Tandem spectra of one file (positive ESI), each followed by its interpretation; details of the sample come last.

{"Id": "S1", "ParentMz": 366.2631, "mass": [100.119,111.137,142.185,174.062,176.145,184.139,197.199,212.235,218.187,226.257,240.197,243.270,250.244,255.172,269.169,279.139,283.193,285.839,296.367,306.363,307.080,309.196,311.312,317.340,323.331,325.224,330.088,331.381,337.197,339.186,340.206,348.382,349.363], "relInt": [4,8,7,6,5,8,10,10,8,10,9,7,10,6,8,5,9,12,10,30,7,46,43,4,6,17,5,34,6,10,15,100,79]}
Tentative composition C21H36NO4+. Some main peaks are unassigned, so the spectrum may be mixed. tR 4264 s.

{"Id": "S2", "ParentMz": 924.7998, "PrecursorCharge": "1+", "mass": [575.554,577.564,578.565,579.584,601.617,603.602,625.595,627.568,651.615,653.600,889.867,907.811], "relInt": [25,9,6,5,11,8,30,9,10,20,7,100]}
Tentative composition C59H106NO6+. Some main peaks are unassigned, so the spectrum may be mixed. tR 4268 s.

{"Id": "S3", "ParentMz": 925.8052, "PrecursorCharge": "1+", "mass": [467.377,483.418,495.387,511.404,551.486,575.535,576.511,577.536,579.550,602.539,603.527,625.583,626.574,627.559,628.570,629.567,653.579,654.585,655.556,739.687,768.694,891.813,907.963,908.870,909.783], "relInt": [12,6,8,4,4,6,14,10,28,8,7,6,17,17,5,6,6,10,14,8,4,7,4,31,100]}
Ion formula C59H106NO6+; adduct and structure open. The selected precursor is its M+1 isotope peak. tR 4266 s.

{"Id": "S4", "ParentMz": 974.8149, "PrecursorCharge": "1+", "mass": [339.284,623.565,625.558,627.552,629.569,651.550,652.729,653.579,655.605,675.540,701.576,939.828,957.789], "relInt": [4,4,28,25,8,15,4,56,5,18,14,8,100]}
Tentative composition C63H108NO6+. A better scan would help confirm this. tR 4258 s.
Peak assignments: m/z 627.552 C45H71O+; m/z 629.569 C38H77O6+; m/z 701.576 C47H75NO3+•; m/z 957.789 C63H105O6+ (NH3 lost)

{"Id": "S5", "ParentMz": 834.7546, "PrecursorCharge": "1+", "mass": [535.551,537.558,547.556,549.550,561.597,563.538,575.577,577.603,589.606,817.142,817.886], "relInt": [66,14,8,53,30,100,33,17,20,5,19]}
Tentative composition C52H100NO6+. tR 4259 s.
Peak assignments: m/z 561.597 C39H77O+; m/z 563.538 C37H71O3+; m/z 575.577 C39H75O2+

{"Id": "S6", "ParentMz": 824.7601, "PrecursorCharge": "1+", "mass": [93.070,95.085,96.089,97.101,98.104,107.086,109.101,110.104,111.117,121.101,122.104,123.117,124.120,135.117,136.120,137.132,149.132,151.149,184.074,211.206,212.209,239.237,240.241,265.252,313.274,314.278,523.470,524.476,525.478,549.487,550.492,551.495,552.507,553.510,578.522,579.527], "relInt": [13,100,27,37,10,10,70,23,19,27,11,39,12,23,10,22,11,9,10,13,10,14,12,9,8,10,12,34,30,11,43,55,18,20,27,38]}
Tentative composition C51H100NO6+. tR 4281 s.

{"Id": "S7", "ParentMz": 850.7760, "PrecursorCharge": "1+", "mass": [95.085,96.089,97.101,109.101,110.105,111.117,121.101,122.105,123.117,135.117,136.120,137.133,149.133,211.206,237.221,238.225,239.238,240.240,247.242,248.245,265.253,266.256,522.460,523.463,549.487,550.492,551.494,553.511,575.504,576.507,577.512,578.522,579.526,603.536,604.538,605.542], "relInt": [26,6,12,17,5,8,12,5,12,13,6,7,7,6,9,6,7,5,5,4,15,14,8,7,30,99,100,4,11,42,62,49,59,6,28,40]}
Tentative composition C53H102NO6+. The selected precursor is its M+2 isotope peak. tR 4279 s.

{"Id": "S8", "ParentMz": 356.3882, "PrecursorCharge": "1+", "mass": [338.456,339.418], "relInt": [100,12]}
Ion formula C23H50NO+; adduct and structure open. A better scan would help confirm this. Some main peaks are unassigned, so the spectrum may be mixed. tR 4281 s.

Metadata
Source: Homo sapiens
Mass spectrometer: LTQ Orbitrap Velos
Sample: material: primary human microvascular endothelial cells; treatment: icMERS-CoV infection; extract: MPLEx chloroform phase (lipids); method: lipidomics, positive mode, HSS T3 column, LTQ Orbitrap Velos; time: 36 h
Data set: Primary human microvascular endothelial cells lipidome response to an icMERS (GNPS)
Keywords: omics, lipidomics, MERS-CoV
Accession: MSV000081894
